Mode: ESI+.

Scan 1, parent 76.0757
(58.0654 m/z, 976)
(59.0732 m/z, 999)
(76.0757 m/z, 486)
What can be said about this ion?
[M+H]+ of C3H9NO: Trimethylamine N-oxide, C[N+](C)(C)[O-]. (p = 0.90). Eluted at 1.7 min.
Fragment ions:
58.0654 = C3H8N+ loss of H2O
76.0757 = C3H10NO+ (precursor)
Candidates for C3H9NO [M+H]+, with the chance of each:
90% Trimethylamine N-oxide, C[N+](C)(C)[O-]
10% none of these

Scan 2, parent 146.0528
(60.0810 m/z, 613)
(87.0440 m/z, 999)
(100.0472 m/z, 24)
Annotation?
The ion is C6H9O4+. What was isolated is the M+1 isotope of that ion. (p = 0.97). Eluted at 2.0 min.

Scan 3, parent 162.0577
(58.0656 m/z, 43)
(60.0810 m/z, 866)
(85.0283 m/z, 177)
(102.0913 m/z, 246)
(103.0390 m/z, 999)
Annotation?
Small ions: 102.0913 C5H12NO+, 85.0283 C4H5O2+, 60.0810 C3H10N+. Commonly read as 85.0283 (the acylcarnitine marker), though other structures fit. Eluted at 1.7 min.

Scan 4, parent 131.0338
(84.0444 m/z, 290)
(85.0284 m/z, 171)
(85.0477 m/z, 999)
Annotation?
C5H7O4+; most likely C5H6O4 as [M+H]+. No structure assigned. Some main peaks are unassigned, so the spectrum may be mixed. Eluted at 1.6 min.

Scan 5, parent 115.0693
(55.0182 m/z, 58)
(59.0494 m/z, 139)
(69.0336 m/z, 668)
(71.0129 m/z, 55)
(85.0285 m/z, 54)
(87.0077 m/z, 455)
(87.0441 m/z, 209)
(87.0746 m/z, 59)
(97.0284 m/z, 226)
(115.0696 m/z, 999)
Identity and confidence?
Not annotated. Eluted at 1.8 min.

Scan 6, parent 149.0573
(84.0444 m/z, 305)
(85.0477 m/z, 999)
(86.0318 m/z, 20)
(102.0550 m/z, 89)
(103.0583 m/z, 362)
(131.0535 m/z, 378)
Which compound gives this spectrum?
Small ions: 102.0550 C4H8NO2+, 84.0444 C4H6NO+. Commonly read as 84.0444 (glutamate or glutamine fragment), though other structures fit. Eluted at 1.6 min.

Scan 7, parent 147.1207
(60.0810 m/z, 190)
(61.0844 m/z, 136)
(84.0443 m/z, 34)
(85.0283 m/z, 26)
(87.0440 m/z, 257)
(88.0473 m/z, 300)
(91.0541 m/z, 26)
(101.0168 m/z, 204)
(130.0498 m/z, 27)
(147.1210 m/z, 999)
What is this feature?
The ion is C7H16NO2+. What was isolated is the M+1 isotope of that ion. Eluted at 1.9 min.

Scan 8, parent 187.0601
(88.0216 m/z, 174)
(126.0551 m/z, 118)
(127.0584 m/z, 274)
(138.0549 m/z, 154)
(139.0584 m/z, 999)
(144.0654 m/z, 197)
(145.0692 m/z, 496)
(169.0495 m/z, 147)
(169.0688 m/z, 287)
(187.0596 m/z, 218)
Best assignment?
Ion formula probably C8H11O5+. Some main peaks are unassigned, so the spectrum may be mixed. Eluted at 1.9 min.

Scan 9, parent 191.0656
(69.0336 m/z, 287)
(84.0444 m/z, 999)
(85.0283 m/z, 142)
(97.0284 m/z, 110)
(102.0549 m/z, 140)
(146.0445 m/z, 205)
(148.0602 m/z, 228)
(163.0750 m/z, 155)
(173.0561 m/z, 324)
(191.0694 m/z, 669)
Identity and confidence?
Neutral losses: H2O to 173.0561, HNCO to 148.0602, CH3NO to 146.0445. Small ions: 173.0561 C6H9N2O4+, 102.0549 C4H8NO2+, 85.0283 C4H5O2+, 84.0444 C4H6NO+. Commonly read as 84.0444 (glutamate or glutamine fragment), though other structures fit. Eluted at 1.9 min.

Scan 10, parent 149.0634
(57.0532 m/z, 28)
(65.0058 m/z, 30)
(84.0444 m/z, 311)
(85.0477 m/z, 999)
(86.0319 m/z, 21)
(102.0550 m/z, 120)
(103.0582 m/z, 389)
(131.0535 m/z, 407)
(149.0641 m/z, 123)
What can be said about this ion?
Ion formula probably C5H10NO4+. What was isolated is the M+1 isotope of that ion. Eluted at 1.6 min.

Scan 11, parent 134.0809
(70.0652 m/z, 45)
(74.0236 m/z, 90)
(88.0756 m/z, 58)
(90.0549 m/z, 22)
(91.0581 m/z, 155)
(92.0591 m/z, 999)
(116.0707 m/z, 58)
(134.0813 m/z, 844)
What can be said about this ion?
The ion is C5H12NO3+. A better scan would help confirm this. Some main peaks are unassigned, so the spectrum may be mixed. Eluted at 1.9 min.

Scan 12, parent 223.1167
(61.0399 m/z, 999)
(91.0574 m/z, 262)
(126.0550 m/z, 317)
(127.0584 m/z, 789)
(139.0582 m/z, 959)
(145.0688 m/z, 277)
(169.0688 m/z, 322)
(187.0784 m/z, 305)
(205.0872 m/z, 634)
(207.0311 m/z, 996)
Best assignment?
Reads as siloxane background ion. A better scan would help confirm this. (p = 0.93). Eluted at 1.9 min.

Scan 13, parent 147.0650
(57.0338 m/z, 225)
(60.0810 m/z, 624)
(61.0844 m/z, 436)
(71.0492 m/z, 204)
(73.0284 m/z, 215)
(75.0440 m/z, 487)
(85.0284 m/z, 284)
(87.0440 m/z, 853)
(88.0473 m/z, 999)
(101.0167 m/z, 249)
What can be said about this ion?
C6H11O4+; most likely C6H10O4 as [M+H]+. No structure assigned. (p = 0.76). Eluted at 2.0 min.
Fragment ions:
57.0338 = C3H5O+ loss of C3H6O3
71.0492 = C4H7O+ loss of C2H4O3
73.0284 = C3H5O2+ loss of C3H6O2
75.0440 = C3H7O2+ loss of C3H4O2
85.0284 = C4H5O2+ loss of C2H6O2
87.0440 = C4H7O2+ loss of C2H4O2
Candidates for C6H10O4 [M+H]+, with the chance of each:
6% Isosorbide, OC1COC2C(O)COC12
4% acetyl 3-hydroxybutanoate, CC(=O)OC(=O)CC(C)O
90% none of these

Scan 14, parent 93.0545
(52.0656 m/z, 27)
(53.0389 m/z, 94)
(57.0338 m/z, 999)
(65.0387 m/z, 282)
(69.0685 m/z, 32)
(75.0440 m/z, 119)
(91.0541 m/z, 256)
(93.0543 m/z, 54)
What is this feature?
[M+H]+ of C3H8O3; best candidate, uncertain: Glycerol, OCC(O)CO. (p = 0.63). Eluted at 1.9 min.
Fragment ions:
57.0338 = C3H5O+ loss of 2 H2O
75.0440 = C3H7O2+ loss of H2O
93.0543 = C3H9O3+ (precursor)
Candidates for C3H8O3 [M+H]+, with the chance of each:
63% Glycerol, OCC(O)CO
7% propane-1,1,2-triol, CC(O)C(O)O
4% propane-1,2,2-triol, CC(O)(O)CO
26% none of these

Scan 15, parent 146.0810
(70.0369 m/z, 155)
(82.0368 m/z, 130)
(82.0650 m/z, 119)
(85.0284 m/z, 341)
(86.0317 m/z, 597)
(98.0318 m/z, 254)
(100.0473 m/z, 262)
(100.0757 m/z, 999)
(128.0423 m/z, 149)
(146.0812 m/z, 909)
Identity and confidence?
C6H12NO3+; most likely C6H11NO3 as [M+H]+. No structure assigned. Eluted at 1.7 min.

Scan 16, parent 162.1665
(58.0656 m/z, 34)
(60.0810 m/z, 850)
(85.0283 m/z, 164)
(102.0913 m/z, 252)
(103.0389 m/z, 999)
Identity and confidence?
Unknown. Eluted at 1.7 min.

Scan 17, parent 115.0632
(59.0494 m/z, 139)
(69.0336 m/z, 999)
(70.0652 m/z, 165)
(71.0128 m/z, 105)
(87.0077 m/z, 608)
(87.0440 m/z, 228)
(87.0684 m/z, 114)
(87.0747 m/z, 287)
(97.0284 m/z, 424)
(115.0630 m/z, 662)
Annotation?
Neutral losses: CO to 87.0684. Small ions: 87.0440 C4H7O2+, 71.0128 C3H3O2+, 70.0652 C4H8N+, 69.0336 C4H5O+, 59.0494 C3H7O+. Commonly read as 70.0652 (proline immonium), though other structures fit. Eluted at 1.8 min.

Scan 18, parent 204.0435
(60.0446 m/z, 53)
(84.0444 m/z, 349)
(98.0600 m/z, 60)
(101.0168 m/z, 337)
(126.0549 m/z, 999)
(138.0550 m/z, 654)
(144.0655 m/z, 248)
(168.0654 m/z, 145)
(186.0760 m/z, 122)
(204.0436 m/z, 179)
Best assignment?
C6H10N3O3S+; most likely C6H9N3O3S as [M+H]+. No structure assigned. A better scan would help confirm this. (p = 0.90). Eluted at 2.0 min.
Fragment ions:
60.0446 = C2H6NO+
84.0444 = C4H6NO+
98.0600 = C5H8NO+
101.0168 = C3H5N2S+
126.0549 = C6H8NO2+ loss of H2N2OS
144.0655 = C6H10NO3+ loss of N2S
204.0436 = C6H10N3O3S+ (precursor)
Candidates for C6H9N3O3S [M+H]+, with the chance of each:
13% NC1=NC(C(=O)NCC(=O)O)CS1 (in silico)
87% none of these

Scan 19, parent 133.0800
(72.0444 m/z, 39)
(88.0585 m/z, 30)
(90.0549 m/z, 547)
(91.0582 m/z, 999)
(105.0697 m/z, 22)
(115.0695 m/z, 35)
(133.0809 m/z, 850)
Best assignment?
The ion is C4H10N3O2+. What was isolated is the M+1 isotope of that ion. Eluted at 1.9 min.

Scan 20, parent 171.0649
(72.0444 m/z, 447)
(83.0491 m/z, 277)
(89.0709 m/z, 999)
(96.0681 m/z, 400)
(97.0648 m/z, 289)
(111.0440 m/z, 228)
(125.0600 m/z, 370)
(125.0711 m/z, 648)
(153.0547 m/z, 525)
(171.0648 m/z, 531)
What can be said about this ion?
The ion is C8H11O4+. Eluted at 2.0 min.

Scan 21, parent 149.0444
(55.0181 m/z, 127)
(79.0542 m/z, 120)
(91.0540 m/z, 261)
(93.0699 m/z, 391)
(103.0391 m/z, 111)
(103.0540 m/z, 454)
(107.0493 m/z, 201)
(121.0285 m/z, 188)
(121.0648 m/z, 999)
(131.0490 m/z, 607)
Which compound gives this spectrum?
Ion formula probably C5H9O5+. Possibly formed in the source. Eluted at 1.8 min.

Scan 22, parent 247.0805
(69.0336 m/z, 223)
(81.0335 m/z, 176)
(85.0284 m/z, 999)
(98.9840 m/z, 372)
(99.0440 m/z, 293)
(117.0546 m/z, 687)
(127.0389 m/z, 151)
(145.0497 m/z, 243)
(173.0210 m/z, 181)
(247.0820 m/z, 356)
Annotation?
Ion formula probably C10H15O7+. Another ion of the same compound would help confirm this. (p = 0.84). Eluted at 1.8 min.
Fragment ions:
69.0336 = C4H5O+
81.0335 = C5H5O+
85.0284 = C4H5O2+
99.0440 = C5H7O2+
117.0546 = C5H9O3+
127.0389 = C6H7O3+
145.0497 = C6H9O4+
247.0820 = C10H15O7+ (precursor)

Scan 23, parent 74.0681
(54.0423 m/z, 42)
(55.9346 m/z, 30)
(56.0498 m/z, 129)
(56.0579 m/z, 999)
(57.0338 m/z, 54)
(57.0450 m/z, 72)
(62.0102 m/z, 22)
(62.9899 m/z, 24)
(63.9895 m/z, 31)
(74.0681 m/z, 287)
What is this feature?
The ion is C4H9O+. What was isolated is the M+1 isotope of that ion. Eluted at 1.9 min.

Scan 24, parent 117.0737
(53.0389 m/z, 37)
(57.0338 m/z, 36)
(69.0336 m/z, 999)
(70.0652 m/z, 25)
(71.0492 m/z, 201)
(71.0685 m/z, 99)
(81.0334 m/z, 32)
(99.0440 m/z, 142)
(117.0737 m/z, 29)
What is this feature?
Unassigned. Eluted at 1.8 min.

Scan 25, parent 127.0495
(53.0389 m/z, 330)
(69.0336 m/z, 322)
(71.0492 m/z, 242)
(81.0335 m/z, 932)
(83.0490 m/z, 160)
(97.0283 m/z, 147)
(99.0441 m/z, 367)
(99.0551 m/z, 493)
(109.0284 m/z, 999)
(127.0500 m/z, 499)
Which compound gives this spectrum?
C5H7N2O2+; most likely C5H6N2O2 as [M+H]+. No structure assigned. Eluted at 1.9 min.

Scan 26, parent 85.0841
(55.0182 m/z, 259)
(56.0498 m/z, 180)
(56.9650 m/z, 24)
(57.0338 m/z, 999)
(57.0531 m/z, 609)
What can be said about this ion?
The ion is C5H10N+. What was isolated is the M+1 isotope of that ion. Eluted at 1.6 min.

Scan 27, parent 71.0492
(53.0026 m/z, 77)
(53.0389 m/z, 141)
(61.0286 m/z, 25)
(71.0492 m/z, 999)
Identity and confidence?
Ion formula probably C4H7O+. (p = 0.87). Eluted at 2.0 min.
Fragment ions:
53.0389 = C4H5+ loss of H2O
71.0492 = C4H7O+ (precursor)
Candidates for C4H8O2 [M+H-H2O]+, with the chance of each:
18% Ethyl acetate, CCOC(C)=O
5% butyrate, CCCC(=O)O
4% 4-Hydroxy-2-butanone, CC(=O)CCO
3% isobutanoate, CC(C)C(=O)O
70% none of these

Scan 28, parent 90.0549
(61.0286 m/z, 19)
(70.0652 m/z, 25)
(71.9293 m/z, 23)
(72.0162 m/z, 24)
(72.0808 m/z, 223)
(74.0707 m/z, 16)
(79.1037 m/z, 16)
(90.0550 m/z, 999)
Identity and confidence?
The ion is C3H8NO2+. Eluted at 1.8 min.

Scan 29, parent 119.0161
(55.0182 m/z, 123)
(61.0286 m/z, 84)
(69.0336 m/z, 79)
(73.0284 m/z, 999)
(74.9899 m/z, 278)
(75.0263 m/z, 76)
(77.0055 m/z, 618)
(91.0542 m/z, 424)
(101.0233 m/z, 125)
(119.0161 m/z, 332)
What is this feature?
Ion formula probably C4H7O2S+. Another ion of the same compound would help confirm this. (p = 0.90). Eluted at 2.0 min.
Fragment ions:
55.0182 = C3H3O+ loss of CH4OS
61.0286 = C2H5O2+ loss of C2H2S
69.0336 = C4H5O+ loss of H2OS
73.0284 = C3H5O2+ loss of CH2S
74.9899 = C2H3OS+ loss of C2H4O
75.0263 = C3H7S+ loss of CO2
77.0055 = C2H5OS+ loss of C2H2O
119.0161 = C4H7O2S+ (precursor)

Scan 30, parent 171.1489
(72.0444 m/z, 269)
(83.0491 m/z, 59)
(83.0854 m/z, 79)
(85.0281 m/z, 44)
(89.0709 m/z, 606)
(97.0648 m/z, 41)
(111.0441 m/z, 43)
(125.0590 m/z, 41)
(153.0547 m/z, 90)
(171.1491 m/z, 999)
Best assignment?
[M+H]+ of C9H18N2O; a weak lead is 3-Cyclohexyl-1,1-dimethylurea, CN(C)C(=O)NC1CCCCC1 or something close to it. (p = 0.55). Eluted at 1.7 min.
Fragment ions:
72.0444 = C3H6NO+ loss of C6H13N
83.0491 = C5H7O+ loss of C4H12N2
83.0854 = C6H11+ loss of C3H8N2O
89.0709 = C3H9N2O+ loss of C6H10
97.0648 = C6H9O+ loss of C3H10N2
171.1491 = C9H19N2O+ (precursor)
Candidates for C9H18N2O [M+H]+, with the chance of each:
32% 3-Cyclohexyl-1,1-dimethylurea, CN(C)C(=O)NC1CCCCC1
68% none of these

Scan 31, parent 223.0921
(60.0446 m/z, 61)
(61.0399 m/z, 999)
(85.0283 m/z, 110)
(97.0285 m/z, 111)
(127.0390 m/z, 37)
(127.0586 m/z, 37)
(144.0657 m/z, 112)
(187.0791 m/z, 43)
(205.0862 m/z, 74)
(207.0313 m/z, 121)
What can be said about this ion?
[M+H]+ of C7H14N2O6; best candidate, uncertain: NC(=O)NC1OC(CO)C(O)C(O)C1O. Class: Organooxygen compounds. (p = 0.53). Eluted at 1.8 min.
Fragment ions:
60.0446 = C2H6NO+
85.0283 = C4H5O2+
97.0285 = C5H5O2+
144.0657 = C6H10NO3+ loss of CH5NO3
Candidates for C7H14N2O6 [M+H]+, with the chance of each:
53% NC(=O)NC1OC(CO)C(O)C(O)C1O
47% none of these

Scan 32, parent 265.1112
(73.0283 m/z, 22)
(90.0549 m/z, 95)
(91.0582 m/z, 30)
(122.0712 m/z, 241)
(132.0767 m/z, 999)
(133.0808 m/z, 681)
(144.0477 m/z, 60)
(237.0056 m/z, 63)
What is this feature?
The ion is C12H17N4OS+. A better scan would help confirm this. Eluted at 1.9 min.

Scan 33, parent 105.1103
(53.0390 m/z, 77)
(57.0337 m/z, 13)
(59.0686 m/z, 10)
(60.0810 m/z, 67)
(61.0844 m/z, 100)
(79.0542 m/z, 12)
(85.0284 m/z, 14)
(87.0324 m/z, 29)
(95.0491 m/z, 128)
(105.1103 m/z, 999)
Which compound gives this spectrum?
Ion formula probably C5H14NO+. What was isolated is the M+1 isotope of that ion. Eluted at 1.7 min.

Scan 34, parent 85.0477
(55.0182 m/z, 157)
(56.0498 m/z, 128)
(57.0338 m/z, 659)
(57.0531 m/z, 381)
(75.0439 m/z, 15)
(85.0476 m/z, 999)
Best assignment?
Neutral losses: CO to 57.0531. Eluted at 1.6 min.

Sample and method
Species: Homo sapiens
Method: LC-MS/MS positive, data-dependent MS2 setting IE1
Material: breast milk
Study: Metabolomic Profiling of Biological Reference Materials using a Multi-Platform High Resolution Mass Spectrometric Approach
